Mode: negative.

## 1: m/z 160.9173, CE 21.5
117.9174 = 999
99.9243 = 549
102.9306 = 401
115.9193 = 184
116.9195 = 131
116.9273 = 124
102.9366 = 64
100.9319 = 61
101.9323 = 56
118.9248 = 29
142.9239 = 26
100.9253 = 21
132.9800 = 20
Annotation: Likely inorganic or metal-containing ion. Confidence 0.80. The spectrum may be mixed. Observed at 1333 s.

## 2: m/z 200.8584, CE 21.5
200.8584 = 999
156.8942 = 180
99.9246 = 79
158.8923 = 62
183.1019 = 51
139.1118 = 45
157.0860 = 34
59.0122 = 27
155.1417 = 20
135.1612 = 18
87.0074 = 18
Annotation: Likely inorganic or metal-containing ion. Confidence 0.80. The spectrum may be mixed. Observed at 1332 s.

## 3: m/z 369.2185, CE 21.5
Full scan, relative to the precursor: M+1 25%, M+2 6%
295.1818 = 999 = C19H23N2O- (loss of C3H6O2)
233.1661 = 574 = C14H21N2O-
136.8323 = 73
75.0072 = 71
Annotation: Tentative composition C22H29N2O3-. This scan alone may not settle the call. Confidence 0.82. Observed at 1333 s.

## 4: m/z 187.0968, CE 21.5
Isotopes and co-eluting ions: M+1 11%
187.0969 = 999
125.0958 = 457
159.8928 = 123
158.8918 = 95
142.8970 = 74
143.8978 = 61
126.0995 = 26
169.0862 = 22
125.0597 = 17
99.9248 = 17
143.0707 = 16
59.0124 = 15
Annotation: Likely inorganic or metal-containing ion. This scan alone may not settle the call. Confidence 0.78. Observed at 1333 s.

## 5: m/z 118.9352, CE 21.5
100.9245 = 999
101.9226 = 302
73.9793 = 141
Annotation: Likely inorganic or metal-containing ion. This scan alone may not settle the call. Confidence 0.78. The spectrum may be mixed. Observed at 1332 s.

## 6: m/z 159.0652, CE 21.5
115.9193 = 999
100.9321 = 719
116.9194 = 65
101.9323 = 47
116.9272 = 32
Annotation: Likely inorganic or metal-containing ion. Confidence 0.80. The spectrum may be mixed. Observed at 1333 s.

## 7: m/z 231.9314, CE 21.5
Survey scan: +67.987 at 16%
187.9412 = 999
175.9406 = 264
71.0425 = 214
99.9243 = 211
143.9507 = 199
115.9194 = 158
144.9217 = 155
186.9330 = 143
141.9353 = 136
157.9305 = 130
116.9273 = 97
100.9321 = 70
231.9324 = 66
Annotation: Likely inorganic or metal-containing ion. Confidence 0.80. Observed at 1333 s.

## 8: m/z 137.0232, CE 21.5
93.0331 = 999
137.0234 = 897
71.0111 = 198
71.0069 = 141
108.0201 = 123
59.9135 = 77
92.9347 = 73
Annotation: Neutral losses: CO2 to 93.0331. Observed at 1333 s.

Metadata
Source: Solanum lycopersicum
Acquired on: Thermo Q Exactive Plus Orbitrap
Study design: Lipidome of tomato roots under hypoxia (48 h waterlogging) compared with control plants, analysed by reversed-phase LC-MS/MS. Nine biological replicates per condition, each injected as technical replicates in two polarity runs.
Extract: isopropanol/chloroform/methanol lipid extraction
Treatment: hypoxia (48 h waterlogging)
Strain: Moneymaker
Material: roots
Method: C30 reversed phase, negative mode
Study: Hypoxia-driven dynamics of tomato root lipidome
